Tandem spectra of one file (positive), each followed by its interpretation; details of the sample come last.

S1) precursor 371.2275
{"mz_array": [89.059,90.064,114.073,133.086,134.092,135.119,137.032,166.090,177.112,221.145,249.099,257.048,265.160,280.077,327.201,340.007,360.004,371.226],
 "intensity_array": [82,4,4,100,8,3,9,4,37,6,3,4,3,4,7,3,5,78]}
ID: Ion formula C16H35O9+; adduct and structure open. This scan alone may not settle the call. Estimated probability 0.96. tR 167 s.
Fragment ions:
  89.059 C4H9O2+
  327.201 C14H31O8+ loss of C2H4O
  371.226 precursor

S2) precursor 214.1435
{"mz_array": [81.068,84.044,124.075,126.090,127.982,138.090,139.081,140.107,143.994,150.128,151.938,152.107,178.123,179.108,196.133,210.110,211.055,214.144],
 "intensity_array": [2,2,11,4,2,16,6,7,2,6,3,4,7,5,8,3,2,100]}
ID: Ion formula C11H20NO3+; adduct and structure open. This scan alone may not settle the call. tR 169 s.

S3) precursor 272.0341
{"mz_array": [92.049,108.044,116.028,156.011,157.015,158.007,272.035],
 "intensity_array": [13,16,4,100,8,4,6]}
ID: Low-mass fragments fit 92.049 C6H6N+. Candidate ion formulas, none certain: C9H10N3O5S+ (score 0.48, explains 93%). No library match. tR 170 s.

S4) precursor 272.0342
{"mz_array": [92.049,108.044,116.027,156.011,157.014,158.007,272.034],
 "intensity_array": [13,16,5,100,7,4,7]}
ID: Low-mass fragments fit 92.049 C6H6N+. Candidate ion formulas, none certain: C9H10N3O5S+ (score 0.36, explains 92%). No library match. tR 170 s.

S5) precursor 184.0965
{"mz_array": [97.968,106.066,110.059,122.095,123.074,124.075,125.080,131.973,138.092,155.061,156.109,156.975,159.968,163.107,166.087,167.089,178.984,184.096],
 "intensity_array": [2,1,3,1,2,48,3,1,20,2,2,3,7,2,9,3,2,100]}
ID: Ion C9H14NO3+, likely [M+H]+ of C9H13NO3; structure open. This scan alone may not settle the call. Estimated probability 0.85. tR 170 s.
Ranked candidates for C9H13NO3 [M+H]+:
  CC1(C)OC(=O)C2C(=O)NCCC21, p=0.06
  O=C(O)CC12CCCN1C(=O)CC2 (in silico), p=0.04
  other, p=0.90
Fragment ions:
  110.059 C6H8NO+ loss of C3H6O2
  124.075 C7H10NO+ loss of C2H4O2
  138.092 C8H12NO+ loss of CH2O2
  184.096 precursor

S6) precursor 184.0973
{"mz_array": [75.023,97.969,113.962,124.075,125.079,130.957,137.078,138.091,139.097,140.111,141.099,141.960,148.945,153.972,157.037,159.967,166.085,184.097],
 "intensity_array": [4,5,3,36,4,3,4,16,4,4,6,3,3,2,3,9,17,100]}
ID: Ion C9H14NO3+, likely [M+H]+ of C9H13NO3; structure open. This scan alone may not settle the call. Estimated probability 0.84. tR 172 s.
Ranked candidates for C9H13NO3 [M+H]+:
  CC1(C)OC(=O)C2C(=O)NCCC21, p=0.06
  O=C(O)CC12CCCN1C(=O)CC2 (in silico), p=0.04
  other, p=0.90
Fragment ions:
  124.075 C7H10NO+ loss of C2H4O2
  138.091 C8H12NO+ loss of CH2O2
  166.085 C9H12NO2+ loss of H2O
  184.097 precursor

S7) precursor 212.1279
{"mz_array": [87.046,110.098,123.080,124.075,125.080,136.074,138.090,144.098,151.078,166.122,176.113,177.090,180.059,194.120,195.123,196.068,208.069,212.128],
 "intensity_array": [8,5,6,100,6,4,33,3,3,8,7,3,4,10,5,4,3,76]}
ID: Ion formula C11H18NO3+; adduct and structure open. This scan alone may not settle the call. Estimated probability 0.98. tR 173 s.
Fragment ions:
  123.080 C8H11O+ loss of C3H7NO2
  124.075 C7H10NO+ loss of C4H8O2
  166.122 C10H16NO+ loss of CH2O2
  212.128 precursor

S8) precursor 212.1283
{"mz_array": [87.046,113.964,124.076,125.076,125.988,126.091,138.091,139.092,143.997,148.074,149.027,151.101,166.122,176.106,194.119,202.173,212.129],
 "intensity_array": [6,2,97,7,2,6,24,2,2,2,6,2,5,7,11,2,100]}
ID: Ion formula C11H18NO3+; adduct and structure open. This scan alone may not settle the call. Estimated probability 0.98. tR 176 s.
Fragment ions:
  124.076 C7H10NO+ loss of C4H8O2
  126.091 C7H12NO+ loss of C4H6O2
  138.091 C8H12NO+ loss of C3H6O2
  166.122 C10H16NO+ loss of CH2O2
  176.106 C11H14NO+ loss of 2 H2O
  212.129 precursor

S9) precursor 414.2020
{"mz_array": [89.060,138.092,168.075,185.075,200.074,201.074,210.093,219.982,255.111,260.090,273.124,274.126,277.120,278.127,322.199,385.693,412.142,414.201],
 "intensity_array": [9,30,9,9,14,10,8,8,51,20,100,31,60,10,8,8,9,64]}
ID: Ion formula probably C22H28N3O5+. Estimated probability 0.57. tR 178 s.
Ranked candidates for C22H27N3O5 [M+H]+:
  COc1cc2c(=O)c(C(=O)O)cn(C3CC3)c2c(OC)c1N1CC2CCCNC2C1, p=0.19
  O=C(COC(=O)c1ccc2c(=O)n3c(nc2c1)CCCCCC3)NCC1CCCO1, p=0.05
  other, p=0.76
Fragment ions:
  138.092 C8H12NO+
  201.074 C7H11N3O4+•
  255.111 C15H15N2O2+
  260.090 C14H14NO4+
  273.124 C15H17N2O3+
  277.120 C17H15N3O+•
  278.127 C17H16N3O+
  414.201 precursor

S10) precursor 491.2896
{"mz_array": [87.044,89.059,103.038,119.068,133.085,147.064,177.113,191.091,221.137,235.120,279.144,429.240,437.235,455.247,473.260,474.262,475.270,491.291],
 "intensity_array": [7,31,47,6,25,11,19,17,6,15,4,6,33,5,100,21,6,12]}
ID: Ion formula probably C28H44O5P+. This spectrum alone may not be enough to confirm it. tR 178 s.

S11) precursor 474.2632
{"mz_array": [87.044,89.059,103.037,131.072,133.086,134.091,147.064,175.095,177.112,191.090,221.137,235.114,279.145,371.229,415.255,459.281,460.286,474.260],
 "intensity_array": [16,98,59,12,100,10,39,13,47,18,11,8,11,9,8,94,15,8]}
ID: Low-mass fragments fit 89.059 C4H9O2+, 87.044 C4H7O2+. No formula scored well. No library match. tR 178 s.

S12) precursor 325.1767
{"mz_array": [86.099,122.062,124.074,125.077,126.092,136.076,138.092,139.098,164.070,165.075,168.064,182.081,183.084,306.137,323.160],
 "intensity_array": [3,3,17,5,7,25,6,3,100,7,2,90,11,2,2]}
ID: Ion formula probably C16H25N2O5+. Another ion of the same compound would help confirm this. Estimated probability 0.77. tR 180 s.
Fragment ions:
  126.092 C7H12NO+
  136.076 C8H10NO+
  164.070 C9H10NO2+
  182.081 C9H12NO3+

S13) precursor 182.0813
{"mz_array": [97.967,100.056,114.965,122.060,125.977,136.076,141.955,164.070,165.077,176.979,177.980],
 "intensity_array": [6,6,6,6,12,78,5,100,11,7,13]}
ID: Ion C9H12NO3+, likely [M+H]+ of C9H11NO3; structure open. This scan alone may not settle the call. Estimated probability 0.82. tR 181 s.
Fragment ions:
  122.060 C7H8NO+ loss of C2H4O2
  136.076 C8H10NO+ loss of CH2O2
  164.070 C9H10NO2+ loss of H2O

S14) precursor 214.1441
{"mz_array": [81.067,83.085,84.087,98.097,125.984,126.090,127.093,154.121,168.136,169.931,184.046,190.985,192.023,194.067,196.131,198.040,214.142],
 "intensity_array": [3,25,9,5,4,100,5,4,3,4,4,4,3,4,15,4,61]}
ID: Ion formula C11H20NO3+; adduct and structure open. This scan alone may not settle the call. tR 181 s.

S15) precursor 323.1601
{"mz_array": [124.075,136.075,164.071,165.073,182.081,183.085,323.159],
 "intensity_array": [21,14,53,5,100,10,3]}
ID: Ion formula probably C16H23N2O5+. Estimated probability 0.51. tR 182 s.
Fragment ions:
  124.075 C7H10NO+
  136.075 C8H10NO+
  164.071 C9H10NO2+
  182.081 C9H12NO3+
  323.159 precursor

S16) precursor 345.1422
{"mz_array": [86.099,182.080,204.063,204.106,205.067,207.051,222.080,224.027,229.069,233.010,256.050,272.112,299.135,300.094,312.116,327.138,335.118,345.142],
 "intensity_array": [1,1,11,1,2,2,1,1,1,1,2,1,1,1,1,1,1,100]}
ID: Ion C16H22N2NaO5+, likely [M+Na]+ of C16H22N2O5; structure open. Likely class: Carboxylic acids and derivatives. Another ion of the same compound would help confirm this. Estimated probability 0.76. tR 182 s.
Fragment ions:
  182.080 C9H12NO3+
  204.063 C9H11NNaO3+
  229.069 C11H12NNaO3+•
  272.112 C13H17N2NaO3+•
  299.135 C15H20N2NaO3+ loss of CH2O2
  345.142 precursor

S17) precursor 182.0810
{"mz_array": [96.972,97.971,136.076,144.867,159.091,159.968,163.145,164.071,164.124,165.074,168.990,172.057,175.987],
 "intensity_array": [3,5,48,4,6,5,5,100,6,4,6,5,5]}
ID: Ion C9H12NO3+, likely [M+H]+ of C9H11NO3; structure open. This scan alone may not settle the call. Estimated probability 0.82. tR 183 s.
Fragment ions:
  136.076 C8H10NO+ loss of CH2O2
  164.071 C9H10NO2+ loss of H2O

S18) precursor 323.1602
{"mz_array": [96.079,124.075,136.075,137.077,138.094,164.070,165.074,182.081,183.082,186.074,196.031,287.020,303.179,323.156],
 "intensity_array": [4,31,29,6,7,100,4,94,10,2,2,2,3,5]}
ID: Ion formula probably C16H23N2O5+. Estimated probability 0.51. tR 184 s.
Fragment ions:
  124.075 C7H10NO+
  136.075 C8H10NO+
  164.070 C9H10NO2+
  182.081 C9H12NO3+
  323.156 precursor

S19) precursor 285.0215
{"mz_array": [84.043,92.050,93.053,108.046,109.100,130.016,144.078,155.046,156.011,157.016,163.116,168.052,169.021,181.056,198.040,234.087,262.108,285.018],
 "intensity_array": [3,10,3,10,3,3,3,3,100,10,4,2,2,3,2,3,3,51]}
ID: Likely Sulfachloropyridazine, Nc1ccc(S(=O)(=O)Nc2ccc(Cl)nn2)cc1 (C10H9ClN4O2S, [M+H]+). Likely class: Benzene and substituted derivatives. Estimated probability 0.87. tR 186 s.
Ranked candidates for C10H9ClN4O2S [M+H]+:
  Sulfachloropyridazine, Nc1ccc(S(=O)(=O)Nc2ccc(Cl)nn2)cc1, p=0.87
  Sulfaclozine, Nc1ccc(S(=O)(=O)Nc2cncc(Cl)n2)cc1, p=0.04
  other, p=0.09
Fragment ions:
  92.050 C6H6N+ (piece *c1ccc(N)cc1)
  156.011 C6H6NO2S+ (piece *S(=O)(=O)c1ccc(N)cc1)
  285.018 precursor

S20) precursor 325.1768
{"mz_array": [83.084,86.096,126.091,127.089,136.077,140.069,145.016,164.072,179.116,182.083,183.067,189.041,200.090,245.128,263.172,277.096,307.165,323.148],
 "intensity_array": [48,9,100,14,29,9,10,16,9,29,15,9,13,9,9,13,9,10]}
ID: Ion formula probably C16H25N2O5+. Another ion of the same compound would help confirm this. Estimated probability 0.71. tR 186 s.
Fragment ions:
  83.084 C6H11+
  86.096 C5H12N+
  126.091 C7H12NO+
  179.116 C10H15N2O+
  200.090 C9H14NO4+
  245.128 C14H17N2O2+ loss of C2H8O3
  307.165 C16H23N2O4+ loss of H2O

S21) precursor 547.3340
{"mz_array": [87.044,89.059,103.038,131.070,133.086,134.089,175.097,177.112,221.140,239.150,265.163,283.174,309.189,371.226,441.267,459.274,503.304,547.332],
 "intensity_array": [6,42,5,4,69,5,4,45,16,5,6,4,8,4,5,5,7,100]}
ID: Likely dodecaethylene glycol, OCCOCCOCCOCCOCCOCCOCCOCCOCCOCCOCCOCCO (C24H50O13, [M+H]+). Likely class: Organooxygen compounds. Estimated probability 0.70. tR 187 s.
Ranked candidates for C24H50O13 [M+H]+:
  dodecaethylene glycol, OCCOCCOCCOCCOCCOCCOCCOCCOCCOCCOCCOCCO, p=0.70
  other, p=0.30
Fragment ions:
  87.044 C4H7O2+
  89.059 C4H9O2+ (piece *CCOCCO)
  131.070 C6H11O3+
  175.097 C8H15O4+
  265.163 C12H25O6+ (piece *CCOCCOCCOCCOCCOCCO)
  283.174 C12H27O7+ (piece *OCCOCCOCCOCCOCCOCCO)
  309.189 C14H29O7+ (piece *CCOCCOCCOCCOCCOCCOCCO)
  371.226 C16H35O9+ (piece *OCCOCCOCCOCCOCCOCCOCCOCCO)
  441.267 C20H41O10+ (piece *CCOCCOCCOCCOCCOCCOCCOCCOCCOCCO)
  503.304 C22H47O12+ loss of C2H4O
  547.332 precursor

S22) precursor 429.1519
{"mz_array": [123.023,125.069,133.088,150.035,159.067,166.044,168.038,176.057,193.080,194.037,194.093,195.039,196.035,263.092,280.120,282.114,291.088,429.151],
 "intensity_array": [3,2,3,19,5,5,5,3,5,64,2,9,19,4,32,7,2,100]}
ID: [M+H]+ of C22H25ClN4OS; best candidate, uncertain: CSc1ccccc1C(=N)N1CCN(CCc2cc3c(cc2Cl)NC(=O)C3)CC1. Likely class: Indoles and derivatives. Estimated probability 0.62. tR 191 s.
Ranked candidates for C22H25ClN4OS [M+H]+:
  CSc1ccccc1C(=N)N1CCN(CCc2cc3c(cc2Cl)NC(=O)C3)CC1, p=0.62
  other, p=0.38
Fragment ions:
  176.057 C6H11ClN3O+
  193.080 C9H18ClS+
  196.035 C13H8S+•
  263.092 C15H11N4O+
  280.120 C14H19ClN3O+
  429.151 precursor

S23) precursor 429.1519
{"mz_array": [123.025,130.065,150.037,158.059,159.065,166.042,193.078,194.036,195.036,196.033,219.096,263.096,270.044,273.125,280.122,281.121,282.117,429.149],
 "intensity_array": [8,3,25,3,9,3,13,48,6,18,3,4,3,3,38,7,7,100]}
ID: [M+H]+ of C22H25ClN4OS; best candidate, uncertain: CSc1ccccc1C(=N)N1CCN(CCc2cc3c(cc2Cl)NC(=O)C3)CC1. Likely class: Indoles and derivatives. Estimated probability 0.62. tR 192 s.
Ranked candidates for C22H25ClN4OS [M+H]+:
  CSc1ccccc1C(=N)N1CCN(CCc2cc3c(cc2Cl)NC(=O)C3)CC1, p=0.62
  other, p=0.38
Fragment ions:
  130.065 C9H8N+
  150.037 C8H8NS+
  158.059 C10H8NO+
  194.036 C10H9ClNO+
  195.036 C6H12ClN2OS+
  196.033 C13H8S+•
  219.096 C11H20ClS+
  270.044 C11H13ClN3OS+
  280.122 C14H19ClN3O+
  281.121 C18H19NS+•
  429.149 precursor

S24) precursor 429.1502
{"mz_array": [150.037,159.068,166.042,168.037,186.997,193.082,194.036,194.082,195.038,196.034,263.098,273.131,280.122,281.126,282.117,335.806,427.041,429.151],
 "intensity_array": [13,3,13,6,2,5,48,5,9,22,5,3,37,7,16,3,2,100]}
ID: [M+H]+ of C22H25ClN4OS; best candidate, uncertain: CSc1ccccc1C(=N)N1CCN(CCc2cc3c(cc2Cl)NC(=O)C3)CC1. Likely class: Indoles and derivatives. Estimated probability 0.61. tR 193 s.
Ranked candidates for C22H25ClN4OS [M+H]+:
  CSc1ccccc1C(=N)N1CCN(CCc2cc3c(cc2Cl)NC(=O)C3)CC1, p=0.61
  other, p=0.39
Fragment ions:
  150.037 C8H8NS+
  159.068 C7H12ClN2+
  193.082 C9H18ClS+
  194.036 C10H9ClNO+
  196.034 C13H8S+•
  263.098 C11H20ClN2OS+
  273.131 C17H21OS+
  280.122 C14H19ClN3O+
  429.151 precursor

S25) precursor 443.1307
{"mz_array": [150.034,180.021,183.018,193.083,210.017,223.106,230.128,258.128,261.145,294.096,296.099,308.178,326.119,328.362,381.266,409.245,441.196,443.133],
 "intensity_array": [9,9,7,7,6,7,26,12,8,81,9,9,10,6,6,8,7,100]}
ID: No formula scored well. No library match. tR 194 s.

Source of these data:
Organism: Homo sapiens
MS platform: maXis impact HD
Preparation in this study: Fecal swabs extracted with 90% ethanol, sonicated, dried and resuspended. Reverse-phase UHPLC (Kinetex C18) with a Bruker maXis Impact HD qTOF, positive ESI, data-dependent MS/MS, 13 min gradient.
Extract: 90% ethanol-water
Method: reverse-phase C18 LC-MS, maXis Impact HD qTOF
Material: stool (fecal swab)
Data set: American Gut Phase 1 - Metabolomics
Repository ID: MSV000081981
